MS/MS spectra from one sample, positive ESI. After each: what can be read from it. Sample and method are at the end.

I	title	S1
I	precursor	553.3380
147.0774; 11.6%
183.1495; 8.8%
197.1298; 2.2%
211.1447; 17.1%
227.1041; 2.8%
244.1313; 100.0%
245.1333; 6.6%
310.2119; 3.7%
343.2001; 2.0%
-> Tentatively CC(C)CC(N)C(=O)N1CCCC1C(=O)NC(C(=O)N1CCCC1C(=O)NC(CCC(N)=O)C(=O)O)C(C)C or a related isomer (C26H44N6O7, [M+H]+). Eluted at 135 s.
Structure candidates for C26H44N6O7 [M+H]+, most likely first: CC(C)CC(N)C(=O)N1CCCC1C(=O)NC(C(=O)N1CCCC1C(=O)NC(CCC(N)=O)C(=O)O)C(C)C (0.54) | CCC(C)C(N)C(=O)N1CCCC1C(=O)NC(C(=O)N1CCCC1C(=O)NC(CCC(N)=O)C(=O)O)C(C)C (in silico) (0.07) | other (0.39)
Fragment ions: 211.1447 = C11H19N2O2+ | 183.1495 = C10H19N2O+ | 147.0774 = C5H11N2O3+

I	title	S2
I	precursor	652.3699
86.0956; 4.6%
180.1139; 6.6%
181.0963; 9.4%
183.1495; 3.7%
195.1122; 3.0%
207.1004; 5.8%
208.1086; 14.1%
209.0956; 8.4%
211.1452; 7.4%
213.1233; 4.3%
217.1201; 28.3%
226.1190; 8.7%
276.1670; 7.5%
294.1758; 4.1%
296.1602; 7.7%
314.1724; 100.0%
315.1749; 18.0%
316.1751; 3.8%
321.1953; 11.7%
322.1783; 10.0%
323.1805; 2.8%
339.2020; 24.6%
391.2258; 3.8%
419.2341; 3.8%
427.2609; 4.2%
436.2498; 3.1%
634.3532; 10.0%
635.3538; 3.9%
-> C30H50N7O9+; most likely C30H49N7O9 as [M+H]+. No structure assigned. Class: Polypeptides. Eluted at 129 s.
Structure candidates for C30H49N7O9 [M+H]+, most likely first: CC(C)CC(NC(=O)C1CCCN1C(=O)C(N)CCC(N)=O)C(=O)N1CCCC1C(=O)N1CCCC1C(=O)NC(C(=O)O)C(C)O (in silico) (0.13) | other (0.87)
Fragment ions: 634.3532 = C30H48N7O8+ loss of H2O | 294.1758 = C10H24N5O5+ | 276.1670 = C10H22N5O4+ | 226.1190 = C10H16N3O3+ | 213.1233 = C10H17N2O3+ | 211.1452 = C11H19N2O2+ | 209.0956 = C15H13O+ | 208.1086 = C10H14N3O2+ | 181.0963 = C9H13N2O2+ | 180.1139 = C9H14N3O+ | 86.0956 = C5H12N+

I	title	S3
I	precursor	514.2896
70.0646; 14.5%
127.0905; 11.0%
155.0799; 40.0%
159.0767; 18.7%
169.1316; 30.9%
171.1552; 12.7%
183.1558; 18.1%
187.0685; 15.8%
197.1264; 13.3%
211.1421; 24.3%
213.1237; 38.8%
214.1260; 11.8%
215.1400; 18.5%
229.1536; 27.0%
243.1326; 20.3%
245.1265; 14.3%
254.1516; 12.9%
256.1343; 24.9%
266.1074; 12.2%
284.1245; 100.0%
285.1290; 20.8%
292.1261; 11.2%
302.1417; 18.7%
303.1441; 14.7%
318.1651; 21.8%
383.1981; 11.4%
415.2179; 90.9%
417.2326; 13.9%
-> Best ion formula, uncertain: C23H40N5O8+. A better scan would help confirm this. Eluted at 138 s.
Fragment ions: 417.2326 = C18H33N4O7+ loss of C5H7NO | 415.2179 = C18H31N4O7+ loss of C5H9NO | 383.1981 = C22H27N2O4+ loss of CH13N3O4 | 303.1441 = C14H23O7+ | 284.1245 = C12H18N3O5+ | 266.1074 = C7H16N5O6+ | 256.1343 = C16H18NO2+ | 229.1536 = C11H21N2O3+ | 215.1400 = C10H19N2O3+ | 213.1237 = C10H17N2O3+ | 159.0767 = C6H11N2O3+ | 70.0646 = C4H8N+

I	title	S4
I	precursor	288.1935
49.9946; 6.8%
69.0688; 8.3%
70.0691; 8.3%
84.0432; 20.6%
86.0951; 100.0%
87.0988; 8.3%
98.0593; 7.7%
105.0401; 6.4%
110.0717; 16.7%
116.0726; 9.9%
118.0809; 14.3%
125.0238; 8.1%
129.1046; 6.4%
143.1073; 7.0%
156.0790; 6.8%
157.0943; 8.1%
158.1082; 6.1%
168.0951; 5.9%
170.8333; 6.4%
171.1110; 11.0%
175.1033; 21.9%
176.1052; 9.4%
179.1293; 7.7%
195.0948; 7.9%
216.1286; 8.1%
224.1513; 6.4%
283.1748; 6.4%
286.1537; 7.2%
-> C13H26N3O4+; most likely C13H25N3O4 as [M+H]+. No structure assigned. A better scan would help confirm this. Eluted at 131 s.
Structure candidates for C13H25N3O4 [M+H]+, most likely first: Ile-Gly-Val, CCC(C)C(N)C(=O)NCC(=O)NC(C(=O)O)C(C)C (0.45) | Leu-Gly-Val, CC(C)CC(N)C(=O)NCC(=O)NC(C(=O)O)C(C)C (0.05) | other (0.50)
Fragment ions: 179.1293 = C8H19O4+ loss of C5H7N3 | 171.1110 = C8H15N2O2+ loss of C5H11NO2 | 156.0790 = C11H10N+ loss of C2H16N2O4 | 143.1073 = C8H15O2+ loss of C5H11N3O2 | 125.0238 = C6H5O3+ loss of C7H21N3O | 110.0717 = C5H8N3+ loss of C8H18O4 | 98.0593 = C5H8NO+ loss of C8H18N2O3 | 86.0951 = C5H12N+ | 84.0432 = C4H6NO+ | 69.0688 = C5H9+

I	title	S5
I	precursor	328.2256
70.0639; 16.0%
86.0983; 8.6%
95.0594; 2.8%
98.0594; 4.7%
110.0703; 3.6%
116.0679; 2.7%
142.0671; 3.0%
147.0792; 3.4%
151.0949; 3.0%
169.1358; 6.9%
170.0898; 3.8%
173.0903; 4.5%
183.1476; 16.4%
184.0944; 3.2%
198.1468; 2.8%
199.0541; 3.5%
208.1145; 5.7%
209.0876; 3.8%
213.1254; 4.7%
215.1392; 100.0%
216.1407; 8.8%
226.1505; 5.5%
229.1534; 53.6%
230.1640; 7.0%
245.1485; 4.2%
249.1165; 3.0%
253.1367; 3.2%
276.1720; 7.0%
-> Tentatively CCC(C)C(NC(=O)C1CCCN1C(=O)C(N)C(C)C)C(=O)O or a related isomer (C16H29N3O4, [M+H]+). Eluted at 137 s.
Structure candidates for C16H29N3O4 [M+H]+, most likely first: Ile-Pro-Val, CCC(C)C(N)C(=O)N1CCCC1C(=O)NC(C(=O)O)C(C)C (0.30) | Diprotin B, CC(C)CC(NC(=O)C1CCCN1C(=O)C(N)C(C)C)C(=O)O (0.11) | Leu-Pro-Val, CC(C)CC(N)C(=O)N1CCCC1C(=O)NC(C(=O)O)C(C)C (0.07) | CCC(C)C(NC(=O)C1CCCN1C(=O)C(N)C(C)C)C(=O)O (0.05) | other (0.47)
Fragment ions: 276.1720 = C15H22N3O2+ loss of CH8O2 | 245.1485 = C11H21N2O4+ loss of C5H9N | 230.1640 = C14H20N3+ loss of C2H10O4 | 229.1534 = C11H21N2O3+ loss of C5H9NO | 215.1392 = C10H19N2O3+ loss of C6H11NO | 183.1476 = C10H19N2O+ loss of C6H11NO3 | 173.0903 = C7H13N2O3+ loss of C9H17NO | 98.0594 = C5H8NO+ | 86.0983 = C5H12N+ | 70.0639 = C4H8N+

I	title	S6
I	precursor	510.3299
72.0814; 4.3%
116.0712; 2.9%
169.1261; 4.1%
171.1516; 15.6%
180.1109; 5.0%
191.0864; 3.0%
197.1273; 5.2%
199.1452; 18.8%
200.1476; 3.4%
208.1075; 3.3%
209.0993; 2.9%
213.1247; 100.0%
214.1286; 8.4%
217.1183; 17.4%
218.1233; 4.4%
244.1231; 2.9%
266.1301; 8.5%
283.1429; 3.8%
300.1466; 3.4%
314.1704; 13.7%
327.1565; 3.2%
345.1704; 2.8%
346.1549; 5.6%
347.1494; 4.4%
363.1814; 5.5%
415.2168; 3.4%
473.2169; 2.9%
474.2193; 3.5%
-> Tentatively CC(C)C(N)C(=O)NC(C(=O)NC(C(=O)N1CCCC1C(=O)N1CCCC1C(=O)O)C(C)C)C(C)C or a related isomer (C25H43N5O6, [M+H]+). Class: Polypeptides. A better scan would help confirm this. Eluted at 135 s.
Structure candidates for C25H43N5O6 [M+H]+, most likely first: CC(C)C(N)C(=O)NC(C(=O)NC(C(=O)N1CCCC1C(=O)N1CCCC1C(=O)O)C(C)C)C(C)C (0.69) | other (0.31)
Fragment ions: 363.1814 = C20H27O6+ loss of C5H17N5 | 314.1704 = C14H24N3O5+ loss of C11H20N2O | 266.1301 = C16H16N3O+ | 217.1183 = C9H17N2O4+ | 213.1247 = C10H17N2O3+ | 199.1452 = C10H19N2O2+ | 197.1273 = C10H17N2O2+ | 72.0814 = C4H10N+

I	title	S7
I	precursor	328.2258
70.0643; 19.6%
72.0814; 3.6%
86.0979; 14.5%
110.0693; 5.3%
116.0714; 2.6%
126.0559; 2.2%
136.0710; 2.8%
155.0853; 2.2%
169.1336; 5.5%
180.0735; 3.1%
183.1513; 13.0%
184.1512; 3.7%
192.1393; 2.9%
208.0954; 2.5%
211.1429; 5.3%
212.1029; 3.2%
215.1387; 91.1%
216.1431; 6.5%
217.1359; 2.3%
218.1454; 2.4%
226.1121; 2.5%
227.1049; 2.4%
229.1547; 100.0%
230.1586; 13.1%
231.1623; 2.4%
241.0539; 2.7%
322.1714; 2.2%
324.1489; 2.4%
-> Tentatively CCC(C)C(NC(=O)C1CCCN1C(=O)C(N)C(C)C)C(=O)O or a related isomer (C16H29N3O4, [M+H]+). Eluted at 135 s.
Structure candidates for C16H29N3O4 [M+H]+, most likely first: CCC(C)C(NC(=O)C1CCCN1C(=O)C(N)C(C)C)C(=O)O (0.32) | Diprotin B, CC(C)CC(NC(=O)C1CCCN1C(=O)C(N)C(C)C)C(=O)O (0.21) | Ile-Pro-Val, CCC(C)C(N)C(=O)N1CCCC1C(=O)NC(C(=O)O)C(C)C (0.04) | other (0.43)
Fragment ions: 229.1547 = C11H21N2O3+ loss of C5H9NO | 215.1387 = C10H19N2O3+ loss of C6H11NO | 211.1429 = C11H19N2O2+ loss of C5H11NO2 | 183.1513 = C10H19N2O+ loss of C6H11NO3 | 169.1336 = C9H17N2O+ loss of C7H13NO3 | 86.0979 = C5H12N+ | 70.0643 = C4H8N+

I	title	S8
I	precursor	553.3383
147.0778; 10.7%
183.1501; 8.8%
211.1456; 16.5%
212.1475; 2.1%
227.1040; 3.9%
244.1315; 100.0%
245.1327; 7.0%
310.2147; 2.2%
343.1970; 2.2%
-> Tentatively CC(C)CC(N)C(=O)N1CCCC1C(=O)NC(C(=O)N1CCCC1C(=O)NC(CCC(N)=O)C(=O)O)C(C)C or a related isomer (C26H44N6O7, [M+H]+). Eluted at 137 s.
Structure candidates for C26H44N6O7 [M+H]+, most likely first: CC(C)CC(N)C(=O)N1CCCC1C(=O)NC(C(=O)N1CCCC1C(=O)NC(CCC(N)=O)C(=O)O)C(C)C (0.54) | CCC(C)C(N)C(=O)N1CCCC1C(=O)NC(C(=O)N1CCCC1C(=O)NC(CCC(N)=O)C(=O)O)C(C)C (in silico) (0.07) | other (0.39)
Fragment ions: 183.1501 = C10H19N2O+ | 147.0778 = C5H11N2O3+

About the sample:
Organism: Pseudomonas aeruginosa
Mass spectrometer: microTOF LC
Preparation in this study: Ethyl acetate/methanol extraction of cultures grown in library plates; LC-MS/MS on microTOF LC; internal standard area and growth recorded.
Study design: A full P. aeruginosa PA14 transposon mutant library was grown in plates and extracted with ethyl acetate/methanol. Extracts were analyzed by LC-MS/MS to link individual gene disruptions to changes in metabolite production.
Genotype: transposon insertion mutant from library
Strain: PA14
Extract: ethyl acetate/methanol
Title: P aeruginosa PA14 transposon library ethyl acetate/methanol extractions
Tags: proteomics
Accession: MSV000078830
